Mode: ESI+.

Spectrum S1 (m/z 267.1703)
S [>20%]: 140.010; 155.046 [C4H12O4P+]; 211.108 [C8H20O4P+ (loss of C4H8)]; 235.167
M [5-20%]: 133.100 [C10H13+]; 137.095 [C9H13O+]; 189.162; 207.172; 249.183; 267.170 [C12H28O4P+ precursor]
Annotation: Tentative composition C12H28O4P+. The call may need more than this one scan. Confidence 0.73. tR 563 s.
Possible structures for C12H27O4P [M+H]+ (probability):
  Tributyl phosphate, CCCCOP(=O)(OCCCC)OCCCC 0.29
  something else 0.71

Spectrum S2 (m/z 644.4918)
S [>20%]: 133.085 [C6H13O3+]; 177.111 [C8H17O4+]; 459.277 [C20H43O11+]; 644.489 [C32H70NO11+ precursor]
M [5-20%]: 221.136 [C10H21O5+]; 415.251 [C18H39O10+]
W [<5%]: 130.085; 131.069 [C6H11O3+]; 327.198 [C14H31O8+]; 371.224 [C16H35O9+]
Annotation: Likely formula C32H66O11 ([M+NH4]+, ion C32H70NO11+). Class: Organooxygen compounds. Confidence 0.85. tR 614 s.
Possible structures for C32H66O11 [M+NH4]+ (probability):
  CCCCCCCCCCCCOCCOCCOCCOCCOCCOCCOCCOCCOCCOCCO 0.52
  something else 0.48

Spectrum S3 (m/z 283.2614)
S [>20%]: 121.100 [C9H13+]; 123.116 [C9H15+]; 135.116 [C10H15+]; 139.111 [C9H15O+]; 149.131 [C11H17+]; 163.147; 205.194 [C15H25+ (loss of C3H10O2)]; 242.246; 247.240 [C18H31+ (loss of 2 H2O)]; 251.199
Annotation: Likely formula C18H34O2 ([M+H]+, ion C18H35O2+). Confidence 0.85. tR 601 s.

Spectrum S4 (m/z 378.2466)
S [>20%]: 129.017 [C5H5O4+]; 185.079 [C9H13O4+]; 259.152 [C13H23O5+]
M [5-20%]: 157.012 [C6H5O5+]
W [<5%]: 139.002; 243.157; 337.177
Annotation: [M+NH4]+ of C18H32O7, probably Tributyl citrate, CCCCOC(=O)CC(O)(CC(=O)OCCCC)C(=O)OCCCC. Class: Carboxylic acids and derivatives. Confidence 0.71. tR 590 s.
Possible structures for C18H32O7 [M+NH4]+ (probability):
  Tributyl citrate, CCCCOC(=O)CC(O)(CC(=O)OCCCC)C(=O)OCCCC 0.71
  tris(2-methylpropyl) 2-hydroxypropane-1,2,3-tricarboxylate, CC(C)COC(=O)CC(O)(CC(=O)OCC(C)C)C(=O)OCC(C)C 0.05
  dibutyl 2-(1-butylperoxyethenyl)-2-hydroxybutanedioate, C=C(OOCCCC)C(O)(CC(=O)OCCCC)C(=O)OCCCC 0.03
  something else 0.21

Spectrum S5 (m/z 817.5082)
S [>20%]: 591.492; 817.507 [C41H78NaO12S+ precursor]
M [5-20%]: 353.264 [C19H38NaO4+]; 579.277
W [<5%]: 148.033; 148.040; 313.272
Annotation: A weak lead: SQDG 32:0, C41H78O12S, [M+Na]+. Confidence 0.69. tR 622 s.

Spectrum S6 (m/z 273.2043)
S [>20%]: 121.100 [C9H13+]; 177.162 [C13H21+ (loss of C2H8O4)]; 187.147 [C14H19+ (loss of CH10O4)]; 195.173 [C13H23O+ (loss of C2H6O3)]; 273.204 [C15H29O4+ precursor]
M [5-20%]: 135.116 [C10H15+]; 205.157 [C14H21O+ (loss of CH8O3)]; 223.168 [C14H23O2+ (loss of CH6O2)]; 227.199 [C14H27O2+ (loss of CH2O2)]; 259.188 [C14H27O4+ (loss of CH2)]
Annotation: Tentatively 14-methoxy-14-oxotetradecanoic acid, COC(=O)CCCCCCCCCCCCC(=O)O or a related isomer (C15H28O4, [M+H]+). Class: Fatty Acyls. Confidence 0.52. tR 559 s.
Possible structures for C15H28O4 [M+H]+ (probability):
  14-methoxy-14-oxotetradecanoic acid, COC(=O)CCCCCCCCCCCCC(=O)O 0.14
  Pentadecanedioic acid, O=C(O)CCCCCCCCCCCCCC(=O)O 0.05
  something else 0.81

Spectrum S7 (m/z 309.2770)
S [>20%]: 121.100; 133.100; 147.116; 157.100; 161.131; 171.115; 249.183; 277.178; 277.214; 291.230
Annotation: Likely formula C20H36O2 ([M+H]+, ion C20H37O2+). tR 584 s.

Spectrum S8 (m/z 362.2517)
S [>20%]: 129.054 [C6H9O3+]; 129.090 [C7H13O2+]; 143.069 [C7H11O3+]; 143.105 [C8H15O2+]; 153.126 [C10H17O+]; 161.080 [C7H13O4+]; 221.152; 313.199 [C17H29O5+ (loss of CH7NO)]; 321.201; 331.209 [C17H31O6+ (loss of CH5N)]
Annotation: Likely formula C18H32O6 ([M+NH4]+, ion C18H36NO6+). A better scan would help confirm this. Confidence 0.76. tR 578 s.

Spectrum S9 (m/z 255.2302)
S [>20%]: 121.100 [C9H13+]; 123.116 [C9H15+]; 135.116 [C10H15+]; 149.131; 163.147; 173.131; 205.193 [C15H25+ (loss of CH6O2)]; 214.215; 223.168; 223.204 [C15H27O+ (loss of CH4O)]
Annotation: A weak lead: FA 15:1 methyl ester, C16H30O2, [M+H]+. Confidence 0.55. tR 596 s.

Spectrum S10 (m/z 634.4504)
S [>20%]: 133.085 [C6H13O3+]; 177.111 [C8H17O4+]; 247.204 [C17H27O+]; 291.229 [C19H31O2+]; 617.422 [C33H61O10+ (loss of NH3)]; 634.449 [C33H64NO10+ precursor]
M [5-20%]: 121.064 [C8H9O+]; 165.090 [C10H13O2+]; 335.256 [C21H35O3+]; 491.281 [C24H43O10+]
Annotation: [M+NH4]+ of C33H60O10; best candidate, uncertain: Nonoxynol-9, CCCCCCCCCc1ccc(OCCOCCOCCOCCOCCOCCOCCOCCOCCO)cc1. Class: Phenol ethers. Confidence 0.52. tR 603 s.
Possible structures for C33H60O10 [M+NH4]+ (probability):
  Nonoxynol-9, CCCCCCCCCc1ccc(OCCOCCOCCOCCOCCOCCOCCOCCOCCO)cc1 0.52
  CCC(C)CCC(CC)c1ccc(OCCOCCOCCOCCOCCOCCOCCOCCOCCO)cc1 0.07
  CCC(C)CC(C)(CC)c1ccc(OCCOCCOCCOCCOCCOCCOCCOCCOCCO)cc1 0.06
  CCCCCCC(C)(C)c1ccc(OCCOCCOCCOCCOCCOCCOCCOCCOCCO)cc1 0.05
  something else 0.30

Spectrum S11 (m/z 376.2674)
S [>20%]: 129.090 [C7H13O2+]; 143.069 [C7H11O3+]; 157.084 [C8H13O3+]; 175.095 [C8H15O4+]; 189.111 [C9H17O4+]; 203.126 [C10H19O4+]; 231.157 [C12H23O4+]; 335.217; 345.225 [C18H33O6+ (loss of CH5N)]
M [5-20%]: 125.059 [C7H9O2+]
Annotation: Likely formula C19H34O6 ([M+NH4]+, ion C19H38NO6+). Confidence 0.82. tR 589 s.

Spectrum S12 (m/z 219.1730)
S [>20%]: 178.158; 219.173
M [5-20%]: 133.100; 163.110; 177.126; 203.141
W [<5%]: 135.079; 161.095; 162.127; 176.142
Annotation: Likely formula C15H22O ([M+H]+, ion C15H23O+). tR 586 s.

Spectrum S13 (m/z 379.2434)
S [>20%]: 379.243 [C20H36NaO5+ precursor]
M [5-20%]: 291.227 [C17H32NaO2+ (loss of C3H4O3)]; 361.233 [C20H34NaO4+ (loss of H2O)]
W [<5%]: 121.100 [C9H13+]; 147.116 [C11H15+]; 148.035; 169.085 [C9H13O3+]; 317.243 [C19H34NaO2+ (loss of CH2O3)]; 347.219; 361.271
Annotation: Tentative composition C20H36NaO5+. Confidence 0.85. tR 576 s.

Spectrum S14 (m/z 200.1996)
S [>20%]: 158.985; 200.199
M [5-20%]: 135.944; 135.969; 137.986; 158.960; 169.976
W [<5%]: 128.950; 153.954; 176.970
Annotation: Tentative composition C12H26NO+. The call may need more than this one scan. tR 565 s.

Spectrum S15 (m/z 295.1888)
S [>20%]: 133.100 [C10H13+]; 135.116 [C10H15+]; 147.116 [C11H15+]; 165.090 [C10H13O2+]; 217.193 [C16H25+ (loss of CH2O4)]; 221.152 [C14H21O2+ (loss of C3H6O2)]; 235.204; 263.199; 277.214; 295.188 [C17H27O4+ precursor]
Annotation: Likely formula C17H26O4 ([M+H]+, ion C17H27O4+). Confidence 0.86. tR 601 s.

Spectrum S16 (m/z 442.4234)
S [>20%]: 199.168 [C12H23O2+]; 270.277 [C17H36NO+]; 442.422 [C27H56NO3+ precursor]
W [<5%]: 171.137 [C10H19O2+]; 175.132; 288.288 [C17H38NO2+]; 298.308 [C19H40NO+]; 375.249; 401.191; 401.226
Annotation: Tentative composition C27H56NO3+. Confidence 0.59. tR 586 s.

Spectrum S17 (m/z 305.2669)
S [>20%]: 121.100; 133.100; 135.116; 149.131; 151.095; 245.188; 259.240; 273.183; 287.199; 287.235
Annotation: Tentative composition C17H37O4+. A better scan would help confirm this. tR 606 s.

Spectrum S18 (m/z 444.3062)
S [>20%]: 199.071 [C6H16O5P+]; 299.159 [C12H28O6P+]; 399.248 [C18H40O7P+ (loss of C2H7N)]
M [5-20%]: 143.009 [C2H8O5P+]; 315.178
W [<5%]: 142.122; 165.090; 225.087; 243.097; 427.302
Annotation: Likely formula C20H43O7P ([M+NH4]+, ion C20H47NO7P+). Confidence 0.81. tR 580 s.
Possible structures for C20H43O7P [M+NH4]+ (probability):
  CCCCCCOCCOP(=O)(OCCOCCCC)OCCOCCCC (in silico) 0.10
  something else 0.90

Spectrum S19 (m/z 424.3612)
S [>20%]: 133.085; 239.147 [C10H23O6+]; 379.302 [C20H43O6+ (loss of C2H7N)]; 383.200
M [5-20%]: 151.095 [C6H15O4+]; 177.110; 407.334 [C22H47O6+ (loss of NH3)]
W [<5%]: 130.085; 195.120; 383.251
Annotation: Tentatively Laureth-5, CCCCCCCCCCCCOCCOCCOCCOCCOCCO or a related isomer (C22H46O6, [M+NH4]+). Class: Organooxygen compounds. Confidence 0.69. tR 602 s.
Possible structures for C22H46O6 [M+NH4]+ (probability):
  Laureth-5, CCCCCCCCCCCCOCCOCCOCCOCCOCCO 0.69
  something else 0.31

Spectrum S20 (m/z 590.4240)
S [>20%]: 133.085; 177.111; 247.204 [C17H27O+]; 291.229 [C19H31O2+]; 447.255 [C22H39O9+]; 573.396 [C31H57O9+ (loss of NH3)]; 590.423 [C31H60NO9+ precursor]
M [5-20%]: 121.064 [C8H9O+]; 165.090 [C10H13O2+]; 335.255
Annotation: Tentatively CCCCCCCCCc1ccc(OCCOCCOCCOCCOCCOCCOCCOCCO)cc1 or a related isomer (C31H56O9, [M+NH4]+). Class: Benzene and substituted derivatives. Confidence 0.52. tR 605 s.
Possible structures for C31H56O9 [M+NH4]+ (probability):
  CCCCCCC(C)(C)c1ccc(OCCOCCOCCOCCOCCOCCOCCOCCO)cc1 0.19
  CCCCCCCCCc1ccc(OCCOCCOCCOCCOCCOCCOCCOCCO)cc1 0.19
  something else 0.62

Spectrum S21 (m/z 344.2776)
S [>20%]: 231.208 [C17H27+]; 249.220 [C17H29O+ (loss of C2H9NO3)]; 277.214 [C18H29O2+ (loss of CH9NO2)]; 284.198; 295.225 [C18H31O3+ (loss of CH7NO)]; 303.191
M [5-20%]: 121.100 [C9H13+]; 135.116 [C10H15+]; 149.131 [C11H17+]; 249.182 [C16H25O2+ (loss of C3H13NO2)]
Annotation: Likely formula C19H34O4 ([M+NH4]+, ion C19H38NO4+). Confidence 0.85. tR 572 s.

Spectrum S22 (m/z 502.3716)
S [>20%]: 121.064 [C8H9O+]; 133.085; 165.090 [C10H13O2+]; 247.204 [C17H27O+]; 291.230; 359.204 [C18H31O7+]; 485.344 [C27H49O7+ (loss of NH3)]; 502.370 [C27H52NO7+ precursor]
M [5-20%]: 177.111; 209.115 [C12H17O3+]
Annotation: Likely formula C27H48O7 ([M+NH4]+, ion C27H52NO7+). Class: Benzene and substituted derivatives. Confidence 0.89. tR 607 s.
Possible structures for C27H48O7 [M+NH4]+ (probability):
  CCCCCCC(C)(C)c1ccc(OCCOCCOCCOCCOCCOCCO)cc1 0.13
  CCCCCCCCCc1ccc(OCCOCCOCCOCCOCCOCCO)cc1 0.12
  something else 0.75

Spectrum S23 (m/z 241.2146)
S [>20%]: 121.100 [C9H13+]; 135.116; 149.131; 191.178 [C14H23+ (loss of CH6O2)]; 200.199; 209.188 [C14H25O+ (loss of CH4O)]
M [5-20%]: 123.116 [C9H15+]; 125.095 [C8H13O+]; 139.111 [C9H15O+]; 185.094
Annotation: Ion formula C15H29O2+; adduct and structure open. Class: Fatty Acyls. Confidence 1.00. tR 574 s.

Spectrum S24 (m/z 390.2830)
S [>20%]: 143.069 [C7H11O3+]; 157.085 [C8H13O3+]; 175.095 [C8H15O4+]; 189.111 [C9H17O4+]; 203.126 [C10H19O4+]; 231.157 [C12H23O4+]; 349.232; 359.240 [C19H35O6+ (loss of CH5N)]
M [5-20%]: 129.090 [C7H13O2+]; 291.230 [C19H31O2+ (loss of CH9NO4)]
Annotation: Likely formula C20H36O6 ([M+NH4]+, ion C20H40NO6+). Confidence 0.83. tR 605 s.

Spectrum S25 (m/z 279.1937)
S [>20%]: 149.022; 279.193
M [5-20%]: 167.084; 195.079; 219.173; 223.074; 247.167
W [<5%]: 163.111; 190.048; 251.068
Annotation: Ion formula C17H27O3+; adduct and structure open. tR 558 s.

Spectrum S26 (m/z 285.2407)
S [>20%]: 123.116 [C9H15+]; 133.100 [C10H13+]; 135.116 [C10H15+]; 137.131 [C10H17+]; 147.116 [C11H15+]; 207.209 [C15H27+ (loss of C2H6O3)]; 217.193 [C16H25+ (loss of CH8O3)]; 225.219 [C15H29O+ (loss of C2H4O2)]; 235.204 [C16H27O+ (loss of CH6O2)]; 271.224 [C16H31O3+ (loss of CH2)]
Annotation: Likely formula C17H32O3 ([M+H]+, ion C17H33O3+). Class: Fatty Acyls. Confidence 0.84. tR 620 s.

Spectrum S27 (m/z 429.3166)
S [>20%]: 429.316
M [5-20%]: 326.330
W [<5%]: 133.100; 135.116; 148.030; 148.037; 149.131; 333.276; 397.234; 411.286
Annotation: Tentative composition C22H46NaO6+. Another ion of the same compound would help confirm this. tR 602 s.

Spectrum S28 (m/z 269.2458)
S [>20%]: 121.100 [C9H13+]; 135.116 [C10H15+]; 149.131; 163.147; 219.209 [C16H27+ (loss of CH6O2)]; 237.219 [C16H29O+ (loss of CH4O)]
M [5-20%]: 123.116 [C9H15+]; 137.131 [C10H17+]; 139.111 [C9H15O+]; 228.230
Annotation: A weak lead: FA 16:1 methyl ester, C17H32O2, [M+H]+. Confidence 0.57. tR 614 s.

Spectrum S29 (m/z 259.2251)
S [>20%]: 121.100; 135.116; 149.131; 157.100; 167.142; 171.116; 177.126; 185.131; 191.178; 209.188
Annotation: Likely formula C15H30O3 ([M+H]+, ion C15H31O3+). tR 575 s.

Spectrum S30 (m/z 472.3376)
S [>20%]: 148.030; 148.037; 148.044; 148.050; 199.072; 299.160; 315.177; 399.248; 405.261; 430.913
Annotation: No formula scored well. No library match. tR 582 s.

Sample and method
Listed for the study as a whole: Synechococcus, environmental samples
Acquired on: Orbitrap Fusion
Preparation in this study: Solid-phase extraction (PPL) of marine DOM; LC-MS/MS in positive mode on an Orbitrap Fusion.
Material: marine DOM (PPL extract)
Method: positive mode MS2, Orbitrap Fusion
Data set: DOM Interlab-LCMS 2021 - lab20
Tags: DOM, Inter-Lab study
Repository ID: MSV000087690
